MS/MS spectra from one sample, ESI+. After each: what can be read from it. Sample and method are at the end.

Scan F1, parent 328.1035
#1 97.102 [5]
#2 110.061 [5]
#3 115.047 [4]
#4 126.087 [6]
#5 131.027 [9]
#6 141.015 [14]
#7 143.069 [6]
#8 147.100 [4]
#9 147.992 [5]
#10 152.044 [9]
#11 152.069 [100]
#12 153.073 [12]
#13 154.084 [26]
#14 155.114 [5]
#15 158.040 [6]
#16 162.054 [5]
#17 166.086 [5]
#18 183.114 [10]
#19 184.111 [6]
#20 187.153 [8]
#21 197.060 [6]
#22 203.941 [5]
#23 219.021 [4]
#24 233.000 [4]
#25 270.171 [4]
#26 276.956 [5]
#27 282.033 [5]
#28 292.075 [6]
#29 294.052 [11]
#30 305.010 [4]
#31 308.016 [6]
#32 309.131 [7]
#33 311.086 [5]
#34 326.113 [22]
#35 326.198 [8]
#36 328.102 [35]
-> [M+H]+ of C14H17NO8; a weak lead is Acetaminophen glucuronide, CC(=O)Nc1ccc(OC2OC(C(=O)O)C(O)C(O)C2O)cc1 or something close to it. Likely class: Organooxygen compounds. Elutes at 2.3 min.
Possible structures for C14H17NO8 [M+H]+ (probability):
  Acetaminophen glucuronide, CC(=O)Nc1ccc(OC2OC(C(=O)O)C(O)C(O)C2O)cc1: 0.26
  other: 0.74
Peak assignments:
  97.102 C7H13+
  143.069 C7H11O3+
  152.069 C8H10NO2+
  154.084 C8H12NO2+
  162.054 C9H8NO2+
  166.086 C9H12NO2+
  328.102 precursor

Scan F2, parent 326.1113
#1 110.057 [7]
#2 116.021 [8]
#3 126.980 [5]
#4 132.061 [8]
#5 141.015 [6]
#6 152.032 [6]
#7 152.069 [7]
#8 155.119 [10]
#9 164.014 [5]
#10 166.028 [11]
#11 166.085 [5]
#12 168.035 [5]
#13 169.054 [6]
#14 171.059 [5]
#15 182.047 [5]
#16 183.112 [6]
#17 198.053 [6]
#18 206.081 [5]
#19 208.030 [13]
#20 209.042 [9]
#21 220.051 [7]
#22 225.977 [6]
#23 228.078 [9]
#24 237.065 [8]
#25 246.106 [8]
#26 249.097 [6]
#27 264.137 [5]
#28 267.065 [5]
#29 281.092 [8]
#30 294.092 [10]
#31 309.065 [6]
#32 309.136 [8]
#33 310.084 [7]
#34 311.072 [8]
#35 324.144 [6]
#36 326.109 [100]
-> Ion formula C15H17N3NaO4+; adduct and structure open. This ion alone may not settle the call. Elutes at 2.4 min.

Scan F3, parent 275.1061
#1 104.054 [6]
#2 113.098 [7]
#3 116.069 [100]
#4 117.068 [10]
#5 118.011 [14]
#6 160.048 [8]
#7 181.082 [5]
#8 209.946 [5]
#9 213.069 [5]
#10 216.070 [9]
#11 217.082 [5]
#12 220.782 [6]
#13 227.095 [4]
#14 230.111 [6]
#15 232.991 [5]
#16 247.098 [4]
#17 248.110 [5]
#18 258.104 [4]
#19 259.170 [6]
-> C11H19N2O4S+; most likely C11H18N2O4S as [M+H]+. No structure assigned. Likely class: Carboxylic acids and derivatives. This scan alone may not settle the call. Elutes at 2.4 min.
Possible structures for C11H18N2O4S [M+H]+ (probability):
  CSCCC(NC=O)C(=O)N1CCCC1C(=O)O (in silico): 0.20
  other: 0.80
Peak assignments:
  116.069 C5H10NO2+
  117.068 C9H9+
  118.011 C3H4NO4+
  213.069 C9H13N2O2S+ loss of C2H6O2

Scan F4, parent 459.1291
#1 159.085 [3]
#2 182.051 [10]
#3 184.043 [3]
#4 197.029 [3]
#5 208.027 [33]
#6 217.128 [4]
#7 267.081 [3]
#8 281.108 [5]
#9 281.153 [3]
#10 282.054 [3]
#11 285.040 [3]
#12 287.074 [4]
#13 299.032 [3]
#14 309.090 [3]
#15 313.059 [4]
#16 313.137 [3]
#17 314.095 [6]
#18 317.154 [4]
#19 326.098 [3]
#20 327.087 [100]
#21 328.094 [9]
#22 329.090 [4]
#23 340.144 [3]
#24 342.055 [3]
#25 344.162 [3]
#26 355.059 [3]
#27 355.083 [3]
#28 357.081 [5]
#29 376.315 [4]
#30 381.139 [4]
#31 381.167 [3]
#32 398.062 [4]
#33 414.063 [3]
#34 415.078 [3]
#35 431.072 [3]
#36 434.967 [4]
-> C16H23N6O8S+; most likely C16H22N6O8S as [M+H]+. No structure assigned. Likely class: Purine nucleosides. Elutes at 2.4 min.
Possible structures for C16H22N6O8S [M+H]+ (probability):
  CSc1nc(NC(=O)NC(C(=O)O)C(C)O)c2ncn(C3OC(CO)C(O)C3O)c2n1: 0.43
  CC(O)C(NC(=O)NC1(C)N=CC2=NC(=S)N(C3OC(CO)C(O)C3O)C2=N1)C(=O)O: 0.05
  CSc1nc(NC(=O)NC(C(=O)O)C(C)O)c2ncn(C3(O)COC(CO)C3O)c2n1: 0.03
  CSc1nc(NC(=O)NC(C(=O)O)C(C)O)c2ncn(C3(CO)OCC(O)C3O)c2n1: 0.03
  CSc1ncc2nc(NC(=O)NC(C(=O)O)C(C)O)n(C3OC(CO)C(O)C3O)c2n1: 0.03
  other: 0.43
Peak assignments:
  217.128 C8H17N4O3+
  313.059 C11H13N4O5S+
  328.094 C13H18N3O5S+
  381.139 C16H21N4O7+ loss of H2N2OS

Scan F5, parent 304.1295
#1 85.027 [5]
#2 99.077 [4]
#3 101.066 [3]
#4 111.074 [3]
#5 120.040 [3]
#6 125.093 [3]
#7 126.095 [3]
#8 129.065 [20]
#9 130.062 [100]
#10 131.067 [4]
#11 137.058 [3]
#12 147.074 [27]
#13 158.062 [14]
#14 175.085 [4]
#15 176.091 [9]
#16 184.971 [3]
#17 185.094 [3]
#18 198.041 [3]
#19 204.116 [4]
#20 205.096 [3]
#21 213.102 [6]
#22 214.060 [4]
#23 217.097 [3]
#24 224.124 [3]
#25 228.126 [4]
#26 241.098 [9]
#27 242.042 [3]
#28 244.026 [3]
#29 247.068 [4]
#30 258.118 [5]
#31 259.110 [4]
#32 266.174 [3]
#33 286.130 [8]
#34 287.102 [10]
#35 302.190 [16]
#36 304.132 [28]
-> Tentatively indol-3-ylacetylglutamine, NC(=O)CCC(NC(=O)Cc1c[nH]c2ccccc12)C(=O)O (C15H17N3O4, [M+H]+). Likely class: Carboxylic acids and derivatives. Elutes at 2.4 min.
Possible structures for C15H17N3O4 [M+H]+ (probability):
  indol-3-ylacetylglutamine, NC(=O)CCC(NC(=O)Cc1c[nH]c2ccccc12)C(=O)O: 0.63
  NC(=O)CCC(NC(=O)Cc1cc2ccccc2[nH]1)C(=O)O: 0.05
  other: 0.32
Peak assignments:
  85.027 C4H5O2+
  129.065 C5H9N2O2+
  130.062 C9H8N+
  147.074 C5H11N2O3+
  176.091 C7H14NO4+
  213.102 C13H13N2O+ loss of C2H5NO3
  287.102 C15H15N2O4+ loss of NH3

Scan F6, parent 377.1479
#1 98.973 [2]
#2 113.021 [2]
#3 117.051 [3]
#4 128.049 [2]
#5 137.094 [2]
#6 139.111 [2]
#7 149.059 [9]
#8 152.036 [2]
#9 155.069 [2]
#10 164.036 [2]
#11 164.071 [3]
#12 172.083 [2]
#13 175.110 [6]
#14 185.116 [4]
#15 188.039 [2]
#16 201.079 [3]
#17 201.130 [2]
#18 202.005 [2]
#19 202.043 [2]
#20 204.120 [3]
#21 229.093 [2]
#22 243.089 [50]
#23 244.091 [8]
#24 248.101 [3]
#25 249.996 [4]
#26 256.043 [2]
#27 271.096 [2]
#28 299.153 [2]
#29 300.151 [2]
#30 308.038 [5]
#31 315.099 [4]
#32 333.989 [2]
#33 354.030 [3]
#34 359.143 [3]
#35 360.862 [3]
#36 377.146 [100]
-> Ion formula C17H21N4O6+; adduct and structure open. This scan alone may not settle the call. Elutes at 2.4 min.

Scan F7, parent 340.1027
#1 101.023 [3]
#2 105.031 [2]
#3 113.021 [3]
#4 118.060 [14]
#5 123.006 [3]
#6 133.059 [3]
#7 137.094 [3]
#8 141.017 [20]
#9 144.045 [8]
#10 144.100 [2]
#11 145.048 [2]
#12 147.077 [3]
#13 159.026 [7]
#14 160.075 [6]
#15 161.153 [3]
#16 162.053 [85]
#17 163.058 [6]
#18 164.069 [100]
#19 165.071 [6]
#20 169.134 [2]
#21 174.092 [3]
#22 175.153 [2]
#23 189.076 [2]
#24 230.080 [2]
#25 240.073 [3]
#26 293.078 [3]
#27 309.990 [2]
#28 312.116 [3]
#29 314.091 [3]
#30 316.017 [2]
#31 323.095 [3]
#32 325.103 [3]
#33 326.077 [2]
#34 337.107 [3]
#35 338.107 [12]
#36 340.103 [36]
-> C15H18NO8+; most likely C15H17NO8 as [M+H]+. No structure assigned. Elutes at 2.4 min.
Peak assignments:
  141.017 C6H5O4+
  144.045 C9H6NO+
  159.026 C6H7O5+
  160.075 C10H10NO+
  162.053 C9H8NO2+
  164.069 C9H10NO2+
  340.103 precursor

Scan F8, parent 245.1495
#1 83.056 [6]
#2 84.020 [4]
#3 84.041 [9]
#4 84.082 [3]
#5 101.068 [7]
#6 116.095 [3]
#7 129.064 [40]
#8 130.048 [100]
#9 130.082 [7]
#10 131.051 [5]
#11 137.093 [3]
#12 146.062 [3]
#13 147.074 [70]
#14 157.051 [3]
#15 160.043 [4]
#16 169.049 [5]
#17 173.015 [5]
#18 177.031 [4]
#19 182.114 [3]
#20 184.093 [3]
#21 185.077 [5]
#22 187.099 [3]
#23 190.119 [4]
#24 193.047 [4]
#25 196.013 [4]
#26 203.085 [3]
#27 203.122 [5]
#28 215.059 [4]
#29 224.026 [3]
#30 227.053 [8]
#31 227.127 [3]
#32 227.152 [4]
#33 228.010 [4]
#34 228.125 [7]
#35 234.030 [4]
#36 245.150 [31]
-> [M+H]+ of C11H20N2O4; probably hexanoylglutamine, CCCCCC(=O)NC(CCC(N)=O)C(=O)O or a near isomer. Likely class: Carboxylic acids and derivatives. Elutes at 2.4 min.
Possible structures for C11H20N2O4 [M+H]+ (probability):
  hexanoylglutamine, CCCCCC(=O)NC(CCC(N)=O)C(=O)O: 0.33
  isocaproylglutamine, CC(C)CCC(=O)NC(CCC(N)=O)C(=O)O: 0.07
  other: 0.60
Peak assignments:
  101.068 C4H9N2O+
  129.064 C5H9N2O2+
  130.048 C5H8NO3+
  147.074 C5H11N2O3+ loss of C6H10O
  245.150 precursor

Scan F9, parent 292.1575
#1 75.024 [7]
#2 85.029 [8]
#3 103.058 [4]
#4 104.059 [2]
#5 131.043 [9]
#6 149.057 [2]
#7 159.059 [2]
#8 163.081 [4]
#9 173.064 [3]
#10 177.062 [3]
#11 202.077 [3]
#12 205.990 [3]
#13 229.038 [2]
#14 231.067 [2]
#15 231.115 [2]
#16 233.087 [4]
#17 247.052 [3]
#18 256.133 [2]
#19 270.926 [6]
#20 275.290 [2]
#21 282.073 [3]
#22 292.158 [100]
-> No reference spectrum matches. No formula scored well. Neutral losses: 2 H2O to 256.133. Fragments with one fitting formula: 85.029 C4H5O2+. Elutes at 2.4 min.

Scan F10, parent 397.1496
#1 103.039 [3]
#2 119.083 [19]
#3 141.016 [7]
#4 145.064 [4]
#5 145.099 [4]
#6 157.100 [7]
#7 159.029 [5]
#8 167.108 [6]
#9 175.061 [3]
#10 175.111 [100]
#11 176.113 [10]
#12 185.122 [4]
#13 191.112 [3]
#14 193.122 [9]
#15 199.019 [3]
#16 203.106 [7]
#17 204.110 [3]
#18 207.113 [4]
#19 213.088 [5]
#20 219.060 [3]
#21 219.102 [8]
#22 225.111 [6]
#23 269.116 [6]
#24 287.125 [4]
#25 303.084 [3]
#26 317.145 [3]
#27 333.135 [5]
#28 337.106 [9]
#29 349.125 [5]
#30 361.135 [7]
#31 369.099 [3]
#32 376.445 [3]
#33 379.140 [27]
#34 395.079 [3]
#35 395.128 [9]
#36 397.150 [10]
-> Tentative composition C19H25O9+. This spectrum alone may not be enough to confirm it. Elutes at 2.4 min.
Peak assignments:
  119.083 C9H11+
  141.016 C6H5O4+
  145.064 C10H9O+
  145.099 C11H13+
  157.100 C12H13+
  175.111 C12H15O+
  193.122 C12H17O2+
  203.106 C13H15O2+
  213.088 C14H13O2+
  225.111 C12H17O4+
  269.116 C17H17O3+
  349.125 C18H21O7+ loss of CH4O2
  397.150 precursor

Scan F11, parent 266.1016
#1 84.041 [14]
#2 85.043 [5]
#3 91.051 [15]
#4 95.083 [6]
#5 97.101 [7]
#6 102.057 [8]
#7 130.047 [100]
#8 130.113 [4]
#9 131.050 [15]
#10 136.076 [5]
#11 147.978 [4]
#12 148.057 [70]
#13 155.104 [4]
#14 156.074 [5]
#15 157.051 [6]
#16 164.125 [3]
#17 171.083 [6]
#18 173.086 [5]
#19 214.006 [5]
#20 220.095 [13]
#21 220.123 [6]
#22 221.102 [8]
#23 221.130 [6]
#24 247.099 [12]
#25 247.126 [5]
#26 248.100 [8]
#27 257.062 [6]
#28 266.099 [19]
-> Ion formula C13H16NO5+; adduct and structure open. This scan alone may not settle the call. Elutes at 2.4 min.

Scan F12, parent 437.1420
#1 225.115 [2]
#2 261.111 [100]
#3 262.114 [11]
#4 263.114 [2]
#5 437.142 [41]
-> Tentative composition C21H25O10+. This scan alone may not settle the call. Elutes at 2.5 min.
Peak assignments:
  261.111 C15H17O4+
  437.142 precursor

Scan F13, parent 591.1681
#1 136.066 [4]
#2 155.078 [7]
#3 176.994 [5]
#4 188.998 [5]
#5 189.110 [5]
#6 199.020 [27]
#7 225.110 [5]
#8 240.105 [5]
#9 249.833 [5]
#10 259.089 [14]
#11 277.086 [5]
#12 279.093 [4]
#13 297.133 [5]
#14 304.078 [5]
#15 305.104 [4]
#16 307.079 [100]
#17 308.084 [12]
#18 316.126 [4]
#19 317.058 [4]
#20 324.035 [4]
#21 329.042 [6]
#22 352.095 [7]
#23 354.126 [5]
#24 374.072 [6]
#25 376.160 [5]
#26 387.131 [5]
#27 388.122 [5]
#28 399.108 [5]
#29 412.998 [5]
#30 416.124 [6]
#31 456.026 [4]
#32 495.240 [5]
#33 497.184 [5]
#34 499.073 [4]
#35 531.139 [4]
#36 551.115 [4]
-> Tentative composition C26H32NaO14+. Elutes at 2.5 min.
Peak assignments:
  188.998 C4H6NaO7+
  189.110 C9H17O4+
  259.089 C13H16NaO4+
  297.133 C15H21O6+
  305.104 C9H21O11+
  329.042 C11H14NaO10+
  412.998 C15H9O14+
  531.139 C24H28NaO12+ loss of C2H4O2

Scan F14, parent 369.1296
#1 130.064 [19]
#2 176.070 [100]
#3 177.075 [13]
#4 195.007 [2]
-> Tentative composition C16H21N2O8+. This scan alone may not settle the call. Elutes at 2.5 min.
Possible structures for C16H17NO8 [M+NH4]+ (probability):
  Indolylacetylglucuronide, O=C(Cc1c[nH]c2ccccc12)OC1OC(C(=O)O)C(O)C(O)C1O: 0.14
  O=C(O)Cc1cn(C2OC(C(=O)O)C(O)C(O)C2O)c2ccccc12 (in silico): 0.04
  other: 0.82
Peak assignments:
  130.064 C9H8N+
  176.070 C10H10NO2+

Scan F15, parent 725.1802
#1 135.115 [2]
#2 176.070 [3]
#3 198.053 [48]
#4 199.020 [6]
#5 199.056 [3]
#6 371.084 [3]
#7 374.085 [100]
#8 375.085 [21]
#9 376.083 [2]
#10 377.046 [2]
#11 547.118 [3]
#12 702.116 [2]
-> Tentative composition C32H34N2NaO16+. Elutes at 2.5 min.

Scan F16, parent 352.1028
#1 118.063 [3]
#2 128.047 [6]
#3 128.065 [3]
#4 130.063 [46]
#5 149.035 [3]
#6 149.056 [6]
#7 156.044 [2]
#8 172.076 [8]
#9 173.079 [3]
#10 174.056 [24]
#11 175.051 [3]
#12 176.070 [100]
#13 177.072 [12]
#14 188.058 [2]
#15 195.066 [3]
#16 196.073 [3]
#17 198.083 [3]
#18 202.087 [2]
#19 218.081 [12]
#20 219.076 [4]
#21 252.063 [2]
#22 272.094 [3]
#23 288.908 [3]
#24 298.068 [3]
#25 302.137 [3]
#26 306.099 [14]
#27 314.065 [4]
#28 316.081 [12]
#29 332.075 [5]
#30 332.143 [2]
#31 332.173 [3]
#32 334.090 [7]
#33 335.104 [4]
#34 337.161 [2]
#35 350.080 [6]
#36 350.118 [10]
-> Tentative composition C16H18NO8+. This ion alone may not settle the call. Elutes at 2.5 min.
Peak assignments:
  128.047 C9H6N+
  130.063 C9H8N+
  172.076 C11H10NO+
  176.070 C10H10NO2+
  218.081 C12H12NO3+
  316.081 C16H14NO6+ loss of 2 H2O
  334.090 C16H16NO7+ loss of H2O

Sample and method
Organism or sample type: Homo sapiens
Instrument: maXis
Material: urine
Clinical group: healthy
Study: DrugMetabolism
